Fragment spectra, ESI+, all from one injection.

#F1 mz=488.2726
(70.0655 16.1) [C4H8N+] (72.0812 44.9) [C4H10N+] (84.0810 14.6) [C5H10N+] (86.0966 100.0) [C5H12N+] (129.1028 19.2) [C6H13N2O+] (130.0505 14.8) [C5H8NO3+] (147.0770 38.0) [C5H11N2O3+] (147.1133 10.8) [C6H15N2O2+] (199.1815 9.5) [C11H23N2O+] (201.1242 10.6) [C9H17N2O3+] (215.1394 16.1) [C10H19N2O3+] (229.1188 10.8) [C10H17N2O4+] (243.1344 22.1) [C11H19N2O4+] (246.1452 19.2) [C10H20N3O4+].
Which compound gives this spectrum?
Tentative composition C21H38N5O8+. Observed at 1.5 min.

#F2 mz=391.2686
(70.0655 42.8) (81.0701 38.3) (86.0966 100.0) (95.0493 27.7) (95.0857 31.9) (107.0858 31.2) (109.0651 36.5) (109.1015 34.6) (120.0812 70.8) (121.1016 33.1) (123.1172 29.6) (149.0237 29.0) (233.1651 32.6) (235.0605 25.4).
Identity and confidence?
Small ions: 123.1172 C9H15+, 121.1016 C9H13+, 120.0812 C8H10N+, 109.1015 C8H13+, 109.0651 C7H9O+, 107.0858 C8H11+, 95.0857 C7H11+, 95.0493 C6H7O+, 86.0966 C5H12N+, 81.0701 C6H9+, 70.0655 C4H8N+. Possible markers: 120.0812 (phenylalanine immonium), 86.0966 (leucine or isoleucine immonium), 70.0655 (proline immonium). Formula: undetermined. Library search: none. Observed at 3.0 min.

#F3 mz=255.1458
(70.0655 18.2) [C4H8N+] (84.0810 50.0) [C5H10N+] (86.0966 16.8) [C5H12N+] (110.0716 100.0) [C5H8N3+] (114.0666 16.7) [C4H8N3O+] (124.0398 67.8) [C6H6NO2+] (126.0554 21.3) [C6H8NO2+] (130.0868 18.5) [C6H12NO2+] (137.0464 19.6) [C5H5N4O+] (155.0819 22.6) [C7H11N2O2+] (156.0770 36.2) [C6H10N3O2+ (loss of C5H9NO)] (196.0725 24.6) [C8H10N3O3+ (loss of C3H9N)] (210.1131 16.4) (255.1456 16.0) [precursor].
What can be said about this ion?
Tentative composition C11H19N4O3+. This spectrum alone may not be enough to confirm it. Observed at 0.3 min.

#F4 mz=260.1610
(86.0966 60.7) [C5H12N+] (87.0555 13.2) [C3H7N2O+] (132.0813 16.8) [C9H10N+] (141.1029 22.7) [C7H13N2O+] (145.0766 14.1) [C9H9N2+] (146.1181 18.0) [C7H16NO2+] (166.0867 44.6) [C9H12NO2+ (loss of C2H10N2O2)] (170.0604 30.2) (188.0714 100.0) (200.1402 15.3) [C9H18N3O2+ (loss of C2H4O2)] (201.1243 24.2) [C9H17N2O3+ (loss of C2H5NO)] (205.0978 14.1) (216.1135 13.0) (226.1078 29.9).
Annotation?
Tentative composition C11H22N3O4+. Observed at 1.6 min.

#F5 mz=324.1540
(60.0561 34.6) (70.0655 24.5) [C4H8N+] (72.0811 19.9) [C4H10N+] (84.0810 28.1) [C5H10N+] (86.0966 26.2) [C5H12N+] (110.0716 17.0) [C5H8N3+] (115.0870 23.1) [C5H11N2O+] (120.0812 100.0) [C8H10N+] (136.0763 34.4) [C8H10NO+] (165.0549 14.7) [C9H9O3+] (176.1075 19.1) [C11H14NO+] (182.0818 27.4) [C9H12NO3+] (191.1185 17.5) [C11H15N2O+] (221.1288 15.1) [C12H17N2O2+].
Identity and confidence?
C13H23N3NaO5+; most likely C13H23N3O5 as [M+Na]+. No structure assigned. Another ion of the same compound would help confirm this. Observed at 0.6 min.

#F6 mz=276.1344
(70.0655 14.9) [C4H8N+] (72.0811 23.9) [C4H10N+] (84.0446 19.1) [C4H6NO+] (84.0810 17.7) [C5H10N+] (86.0966 37.6) [C5H12N+] (120.0812 26.7) [C8H10N+] (130.0657 23.1) [C9H8N+] (132.0813 30.4) [C9H10N+] (144.0813 55.3) [C10H10N+] (159.0919 100.0) [C10H11N2+] (170.0604 25.6) [C11H8NO+] (188.0713 14.4) [C11H10NO2+ (loss of C3H8N2O)] (257.1499 16.5) (259.1081 64.3) [C14H15N2O3+ (loss of NH3)].
Identity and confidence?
[M+H]+ of C14H17N3O3; a weak lead is tryptophylalanine, CC(NC(=O)C(N)Cc1c[nH]c2ccccc12)C(=O)O or something close to it. Class: Carboxylic acids and derivatives. Observed at 1.2 min.
Candidates for C14H17N3O3 [M+H]+, with the chance of each: tryptophylalanine, CC(NC(=O)C(N)Cc1c[nH]c2ccccc12)C(=O)O, p=63%; Alanyl-tryptophan, CC(N)C(=O)NC(Cc1c[nH]c2ccccc12)C(=O)O, p=4%; something else, p=33%

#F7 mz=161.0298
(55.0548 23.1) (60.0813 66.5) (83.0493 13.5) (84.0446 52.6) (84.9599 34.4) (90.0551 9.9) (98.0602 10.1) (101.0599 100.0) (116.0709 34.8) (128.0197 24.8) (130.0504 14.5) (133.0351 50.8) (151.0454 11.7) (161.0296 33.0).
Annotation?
Neutral losses: CO to 133.0351. Small ions: 90.0551 C3H8NO2+. Formula: undetermined. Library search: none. Observed at 0.3 min.

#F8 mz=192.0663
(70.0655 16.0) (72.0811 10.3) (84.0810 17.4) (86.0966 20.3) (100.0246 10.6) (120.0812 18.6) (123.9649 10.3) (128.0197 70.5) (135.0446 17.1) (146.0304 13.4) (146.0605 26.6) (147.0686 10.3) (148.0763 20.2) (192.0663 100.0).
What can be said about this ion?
Tentative composition C10H10NO3+. May be an in-source fragment. Observed at 1.0 min.

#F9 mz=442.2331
(70.0655 26.0) [C4H8N+] (72.0811 21.7) [C4H10N+] (84.0810 6.4) [C5H10N+] (86.0966 48.3) [C5H12N+] (120.0812 91.1) [C8H10N+] (121.0846 7.2) (130.0869 9.2) [C6H12NO2+] (130.1232 8.5) [C7H16NO+] (136.0763 100.0) [C8H10NO+] (137.0797 9.3) (206.1182 14.1) [C12H16NO2+] (249.1601 10.2) [C14H21N2O2+] (283.1445 35.1) [C17H19N2O2+] (284.1479 6.8).
Which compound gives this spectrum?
C24H32N3O5+; most likely C24H31N3O5 as [M+H]+. No structure assigned. Observed at 2.8 min.
Candidates for C24H31N3O5 [M+H]+, with the chance of each: Tyr-Phe-Leu, CC(C)CC(NC(=O)C(Cc1ccccc1)NC(=O)C(N)Cc1ccc(O)cc1)C(=O)O, p=9%; Phe-Tyr-Leu, CC(C)CC(NC(=O)C(Cc1ccc(O)cc1)NC(=O)C(N)Cc1ccccc1)C(=O)O, p=8%; Phe-Tyr-Ile, CCC(C)C(NC(=O)C(Cc1ccc(O)cc1)NC(=O)C(N)Cc1ccccc1)C(=O)O, p=6%; Tyr-Phe-Ile, CCC(C)C(NC(=O)C(Cc1ccccc1)NC(=O)C(N)Cc1ccc(O)cc1)C(=O)O, p=4%; something else, p=73%

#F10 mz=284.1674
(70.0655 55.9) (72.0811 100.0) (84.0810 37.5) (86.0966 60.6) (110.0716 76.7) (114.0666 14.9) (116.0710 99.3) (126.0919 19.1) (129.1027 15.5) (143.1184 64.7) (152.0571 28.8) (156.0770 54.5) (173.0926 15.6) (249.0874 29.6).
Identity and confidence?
Small ions: 126.0919 C7H12NO+, 116.0710 C5H10NO2+, 86.0966 C5H12N+, 84.0810 C5H10N+, 72.0811 C4H10N+, 70.0655 C4H8N+. Possible markers: 86.0966 (leucine or isoleucine immonium), 84.0810 (lysine or pipecolate immonium), 70.0655 (proline immonium). Formula: undetermined. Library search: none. Observed at 0.9 min.

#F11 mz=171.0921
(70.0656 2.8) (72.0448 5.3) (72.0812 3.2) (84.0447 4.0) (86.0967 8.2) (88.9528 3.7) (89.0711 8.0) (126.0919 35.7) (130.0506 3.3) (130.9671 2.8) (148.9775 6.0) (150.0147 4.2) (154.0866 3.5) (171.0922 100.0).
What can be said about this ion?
Formula: undetermined. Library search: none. Observed at 1.5 min.

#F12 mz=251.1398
(70.0656 4.8) [C4H8N+] (84.0810 10.1) [C5H10N+] (86.0603 7.7) [C4H8NO+] (86.0967 15.0) [C5H12N+] (104.0709 6.3) [C4H10NO2+] (120.0813 100.0) [C8H10N+] (121.0846 8.3) (129.1028 7.3) [C6H13N2O+] (136.0625 9.1) (148.0763 4.5) [C9H10NO+] (176.1076 5.5) [C11H14NO+ (loss of C2H5NO2)] (192.1390 5.4) [C12H18NO+ (loss of CHNO2)] (216.1389 6.2) (234.1494 46.9).
Identity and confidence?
C13H19N2O3+; most likely C13H18N2O3 as [M+H]+. No structure assigned. Class: Carboxylic acids and derivatives. Observed at 1.8 min.
Candidates for C13H18N2O3 [M+H]+, with the chance of each: 2-amino-N-(1-hydroxy-3-oxobutan-2-yl)-3-phenylpropanamide, CC(=O)C(CO)NC(=O)C(N)Cc1ccccc1, p=7%; COC(=O)C(C)NC(=O)C(N)Cc1ccccc1, p=7%; 2-[(2-amino-3-phenylpropanoyl)amino]butanoic acid, CCC(NC(=O)C(N)Cc1ccccc1)C(=O)O (in silico), p=5%; something else, p=81%

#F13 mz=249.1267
(56.0500 35.8) [C3H6N+] (70.0655 16.1) [C4H8N+] (72.0812 100.0) [C4H10N+] (74.0604 11.9) [C3H8NO+] (84.0810 17.9) [C5H10N+] (86.0966 38.1) [C5H12N+] (104.0531 96.3) [C4H10NS+] (110.0716 11.6) (114.0666 46.2) (129.1027 10.5) [C6H13N2O+] (137.0465 10.7) (150.0588 21.1) [C5H12NO2S+ (loss of C5H9NO)] (201.1242 11.6) [C9H17N2O3+ (loss of CH4S)] (249.1248 18.3) [precursor].
What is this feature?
[M+H]+ of C10H20N2O3S; a weak lead is met-val, CSCCC(N)C(=O)NC(C(=O)O)C(C)C or something close to it. Observed at 0.8 min.
Candidates for C10H20N2O3S [M+H]+, with the chance of each: met-val, CSCCC(N)C(=O)NC(C(=O)O)C(C)C, p=11%; CSCCC(NC(=O)C(N)C(C)C)C(=O)O, p=5%; something else, p=84%

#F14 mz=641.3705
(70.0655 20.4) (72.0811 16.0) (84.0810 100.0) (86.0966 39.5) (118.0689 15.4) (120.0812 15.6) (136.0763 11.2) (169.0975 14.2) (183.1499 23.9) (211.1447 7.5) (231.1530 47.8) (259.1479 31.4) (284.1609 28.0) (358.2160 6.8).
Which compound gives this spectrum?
Small ions: 169.0975 C8H13N2O2+, 136.0763 C8H10NO+, 120.0812 C8H10N+, 86.0966 C5H12N+, 84.0810 C5H10N+, 72.0811 C4H10N+, 70.0655 C4H8N+. Possible markers: 120.0812 (phenylalanine immonium), 86.0966 (leucine or isoleucine immonium), 84.0810 (lysine or pipecolate immonium). Formula: undetermined. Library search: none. Observed at 3.0 min.

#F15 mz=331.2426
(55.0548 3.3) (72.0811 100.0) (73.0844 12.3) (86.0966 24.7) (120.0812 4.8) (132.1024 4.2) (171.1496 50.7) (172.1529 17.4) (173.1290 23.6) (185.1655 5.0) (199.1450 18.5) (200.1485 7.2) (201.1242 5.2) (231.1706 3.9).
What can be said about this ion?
C16H32N3O4+; most likely C16H31N3O4 as [M+H]+. No structure assigned. What was isolated is the M+1 isotope of that ion. Observed at 2.1 min.

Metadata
Source: Mus musculus
MS platform: Q-Exactive
Preparation in this study: Fecal extracts analysed on Vanquish UHPLC with Q Exactive MS, Kinetex C18 column (50x2 mm, 1.7 um); features detected with MZmine 4.2 and feature-based molecular networking.
Sample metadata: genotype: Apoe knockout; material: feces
Data set: ApoEKO IHC mousegut
Accession: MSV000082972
